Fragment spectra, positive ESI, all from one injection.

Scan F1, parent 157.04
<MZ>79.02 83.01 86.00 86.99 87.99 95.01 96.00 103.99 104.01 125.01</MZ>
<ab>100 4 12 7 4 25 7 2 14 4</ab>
The ion is C4H13O2S2+. A better scan would help confirm this. Estimated probability 0.92. Eluted at 205 s.

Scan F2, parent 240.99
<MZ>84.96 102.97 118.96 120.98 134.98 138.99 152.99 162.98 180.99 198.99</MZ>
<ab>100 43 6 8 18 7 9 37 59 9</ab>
Likely inorganic or metal-containing ion. Estimated probability 0.80. Eluted at 215 s.

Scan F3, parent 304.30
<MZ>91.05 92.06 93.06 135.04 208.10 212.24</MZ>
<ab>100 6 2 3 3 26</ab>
Ion formula probably C21H38N+. Estimated probability 0.79. Eluted at 221 s.

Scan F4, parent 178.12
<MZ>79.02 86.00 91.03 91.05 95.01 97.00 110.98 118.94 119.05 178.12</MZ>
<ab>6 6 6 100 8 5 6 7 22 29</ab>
Ion formula probably C11H16NO+. A better scan would help confirm this. Estimated probability 0.81. Eluted at 230 s.

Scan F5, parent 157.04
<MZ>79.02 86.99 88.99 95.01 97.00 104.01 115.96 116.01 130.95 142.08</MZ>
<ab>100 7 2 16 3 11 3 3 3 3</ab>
Ion formula probably C4H13O2S2+. A better scan would help confirm this. Estimated probability 0.89. Eluted at 244 s.

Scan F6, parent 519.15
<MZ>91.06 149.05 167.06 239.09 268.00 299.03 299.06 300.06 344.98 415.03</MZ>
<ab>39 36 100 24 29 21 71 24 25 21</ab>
Likely siloxane background ion. A better scan would help confirm this. Estimated probability 0.91. Eluted at 287 s.

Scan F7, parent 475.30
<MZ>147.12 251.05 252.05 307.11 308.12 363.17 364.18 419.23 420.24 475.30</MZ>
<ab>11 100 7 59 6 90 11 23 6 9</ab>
Likely formula C28H43O4P ([M+H]+, ion C28H44O4P+). Estimated probability 0.89. Eluted at 288 s.
Candidates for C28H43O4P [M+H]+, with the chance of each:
  bis(2,4-ditert-butylphenyl) hydrogen phosphate, CC(C)(C)c1ccc(OP(=O)(O)Oc2ccc(C(C)(C)C)cc2C(C)(C)C)c(C(C)(C)C)c1 (0.30)
  bis(2,6-ditert-butylphenyl) hydrogen phosphate, CC(C)(C)c1cccc(C(C)(C)C)c1OP(=O)(O)Oc1c(C(C)(C)C)cccc1C(C)(C)C (0.07)
  CC(C)(C)CC(C)(C)c1ccc(OP(=O)(O)Oc2ccc(C(C)(C)CC(C)(C)C)cc2)cc1 (0.04)
  bis(3,5-ditert-butylphenyl) hydrogen phosphate, CC(C)(C)c1cc(OP(=O)(O)Oc2cc(C(C)(C)C)cc(C(C)(C)C)c2)cc(C(C)(C)C)c1 (0.03)
  something else (0.56)

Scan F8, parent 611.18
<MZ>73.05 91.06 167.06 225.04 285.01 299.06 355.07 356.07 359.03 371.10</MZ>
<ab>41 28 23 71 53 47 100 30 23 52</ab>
Likely siloxane background ion. Estimated probability 0.95. Eluted at 305 s.

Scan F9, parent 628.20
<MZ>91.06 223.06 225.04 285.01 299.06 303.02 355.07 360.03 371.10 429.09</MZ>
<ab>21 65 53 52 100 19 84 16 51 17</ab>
Likely siloxane background ion. Estimated probability 0.95. Eluted at 307 s.

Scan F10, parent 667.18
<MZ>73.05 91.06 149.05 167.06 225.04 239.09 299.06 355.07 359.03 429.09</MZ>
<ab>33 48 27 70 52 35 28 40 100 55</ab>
Likely siloxane background ion. Estimated probability 0.95. Eluted at 321 s.

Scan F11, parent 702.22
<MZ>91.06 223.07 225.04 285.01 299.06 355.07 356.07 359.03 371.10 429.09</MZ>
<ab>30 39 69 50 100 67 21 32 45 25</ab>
Likely siloxane background ion. Estimated probability 0.95. Eluted at 323 s.

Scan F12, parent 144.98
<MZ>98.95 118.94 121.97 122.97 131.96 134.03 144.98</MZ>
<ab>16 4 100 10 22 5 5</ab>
Ion formula probably C5H2N2NaS+. A better scan would help confirm this. Eluted at 324 s.

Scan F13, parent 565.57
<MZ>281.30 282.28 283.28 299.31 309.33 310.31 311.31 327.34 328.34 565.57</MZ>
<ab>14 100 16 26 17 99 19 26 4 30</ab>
[M+H]+ of C36H72N2O2; a weak lead is N-[2-(hexadecanoylamino)ethyl]octadecanamide, CCCCCCCCCCCCCCCCCC(=O)NCCNC(=O)CCCCCCCCCCCCCCC or something close to it. A better scan would help confirm this. Estimated probability 0.68. Eluted at 341 s.
Candidates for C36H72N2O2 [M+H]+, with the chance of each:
  N-[2-(hexadecanoylamino)ethyl]octadecanamide, CCCCCCCCCCCCCCCCCC(=O)NCCNC(=O)CCCCCCCCCCCCCCC (0.68)
  something else (0.32)

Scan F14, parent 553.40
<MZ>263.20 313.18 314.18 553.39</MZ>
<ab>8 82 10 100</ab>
Likely formula C30H58O5S ([M+Na]+, ion C30H58NaO5S+). Estimated probability 0.71. Eluted at 349 s.
Candidates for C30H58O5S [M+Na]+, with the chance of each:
  Didodecyl 3,3'-sulphinylbispropionate, CCCCCCCCCCCCOC(=O)CC[S+]([O-])CCC(=O)OCCCCCCCCCCCC (0.37)
  something else (0.63)

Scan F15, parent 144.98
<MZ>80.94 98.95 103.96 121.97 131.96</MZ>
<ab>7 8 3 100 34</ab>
Ion formula probably C5H2N2NaS+. A better scan would help confirm this. Eluted at 351 s.

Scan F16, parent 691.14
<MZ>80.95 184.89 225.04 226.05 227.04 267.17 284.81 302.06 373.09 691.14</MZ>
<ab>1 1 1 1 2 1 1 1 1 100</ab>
Ion formula probably C29H32NaO18+. Estimated probability 0.54. Eluted at 354 s.

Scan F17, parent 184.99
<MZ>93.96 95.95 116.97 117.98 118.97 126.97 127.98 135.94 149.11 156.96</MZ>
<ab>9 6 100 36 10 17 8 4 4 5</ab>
Likely inorganic or metal-containing ion. Estimated probability 0.80. Eluted at 359 s.

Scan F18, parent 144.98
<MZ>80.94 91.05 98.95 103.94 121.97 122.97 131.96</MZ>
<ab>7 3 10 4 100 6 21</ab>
Ion formula probably C5H2N2NaS+. A better scan would help confirm this. Eluted at 382 s.

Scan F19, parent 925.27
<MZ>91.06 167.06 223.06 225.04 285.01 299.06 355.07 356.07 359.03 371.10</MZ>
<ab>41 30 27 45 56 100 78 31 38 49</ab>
Likely siloxane background ion. Estimated probability 0.95. Eluted at 392 s.

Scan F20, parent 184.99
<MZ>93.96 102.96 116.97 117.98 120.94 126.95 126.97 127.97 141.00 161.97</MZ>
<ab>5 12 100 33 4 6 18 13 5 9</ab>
Likely inorganic or metal-containing ion. Estimated probability 0.80. Eluted at 398 s.

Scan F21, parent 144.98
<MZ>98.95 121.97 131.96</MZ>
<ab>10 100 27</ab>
Reads as chromium adduct ion (CrC2H7NO3+). A better scan would help confirm this. Estimated probability 0.78. Eluted at 399 s.

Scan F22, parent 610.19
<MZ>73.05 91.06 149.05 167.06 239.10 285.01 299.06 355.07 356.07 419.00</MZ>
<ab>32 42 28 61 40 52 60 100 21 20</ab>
Likely siloxane background ion. Estimated probability 0.95. Eluted at 403 s.

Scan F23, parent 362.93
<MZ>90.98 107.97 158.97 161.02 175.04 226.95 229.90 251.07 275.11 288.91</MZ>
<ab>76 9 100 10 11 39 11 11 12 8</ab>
Likely inorganic or metal-containing ion. Estimated probability 0.80. Eluted at 408 s.

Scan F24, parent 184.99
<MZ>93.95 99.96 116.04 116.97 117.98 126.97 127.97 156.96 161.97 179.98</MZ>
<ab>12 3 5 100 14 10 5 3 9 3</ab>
Likely inorganic or metal-containing ion. Estimated probability 0.80. Eluted at 421 s.

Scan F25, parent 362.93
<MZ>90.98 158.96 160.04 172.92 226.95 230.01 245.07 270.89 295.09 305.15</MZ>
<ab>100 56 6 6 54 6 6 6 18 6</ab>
Reads as salt cluster ion (C2H9O10SNa6+). Estimated probability 0.97. Eluted at 431 s.

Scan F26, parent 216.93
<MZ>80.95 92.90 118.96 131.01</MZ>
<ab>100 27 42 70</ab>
Likely inorganic or metal-containing ion. A better scan would help confirm this. Estimated probability 0.76. Eluted at 436 s.

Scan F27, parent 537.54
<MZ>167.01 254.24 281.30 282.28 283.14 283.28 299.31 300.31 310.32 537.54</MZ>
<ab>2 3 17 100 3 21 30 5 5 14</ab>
[M+H]+ of C34H68N2O2; a weak lead is N-[2-(hexadecanoylamino)ethyl]hexadecanamide, CCCCCCCCCCCCCCCC(=O)NCCNC(=O)CCCCCCCCCCCCCCC or something close to it. Class: Fatty Acyls. Estimated probability 0.67. Eluted at 436 s.
Candidates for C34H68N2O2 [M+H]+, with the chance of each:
  N-[2-(hexadecanoylamino)ethyl]hexadecanamide, CCCCCCCCCCCCCCCC(=O)NCCNC(=O)CCCCCCCCCCCCCCC (0.67)
  something else (0.33)

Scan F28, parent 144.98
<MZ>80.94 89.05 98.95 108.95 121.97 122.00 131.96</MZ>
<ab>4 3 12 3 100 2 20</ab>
Ion formula probably C5H2N2NaS+. A better scan would help confirm this. Eluted at 437 s.

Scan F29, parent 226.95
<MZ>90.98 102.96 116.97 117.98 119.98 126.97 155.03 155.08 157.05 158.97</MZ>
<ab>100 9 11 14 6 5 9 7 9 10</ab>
Reads as salt cluster ion (C3HO4F3Na3+). A better scan would help confirm this. Estimated probability 0.86. Eluted at 442 s.

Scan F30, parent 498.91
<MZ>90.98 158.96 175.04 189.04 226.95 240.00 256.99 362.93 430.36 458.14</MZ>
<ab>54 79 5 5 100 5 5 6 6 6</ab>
Likely inorganic or metal-containing ion. Estimated probability 0.80. Eluted at 449 s.

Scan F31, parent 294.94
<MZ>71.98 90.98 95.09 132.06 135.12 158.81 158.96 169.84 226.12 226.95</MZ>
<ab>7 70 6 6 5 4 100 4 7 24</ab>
Reads as salt cluster ion (C4O4F6Na3+). Estimated probability 0.97. Eluted at 463 s.

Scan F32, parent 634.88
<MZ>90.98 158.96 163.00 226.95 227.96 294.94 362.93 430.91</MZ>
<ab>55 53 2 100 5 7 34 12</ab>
Likely inorganic or metal-containing ion. Estimated probability 0.80. Eluted at 466 s.

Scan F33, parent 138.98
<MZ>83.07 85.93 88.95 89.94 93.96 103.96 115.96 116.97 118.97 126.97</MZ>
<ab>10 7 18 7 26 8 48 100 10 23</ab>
Likely inorganic or metal-containing ion. Estimated probability 0.80. Eluted at 471 s.

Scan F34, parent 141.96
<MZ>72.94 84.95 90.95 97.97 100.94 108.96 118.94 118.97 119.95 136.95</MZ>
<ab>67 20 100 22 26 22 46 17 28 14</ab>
Likely inorganic or metal-containing ion. Estimated probability 0.80. Eluted at 471 s.

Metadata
Mass spectrometer: Maxis II HD Bruker q-TOF
Run type: blank
Data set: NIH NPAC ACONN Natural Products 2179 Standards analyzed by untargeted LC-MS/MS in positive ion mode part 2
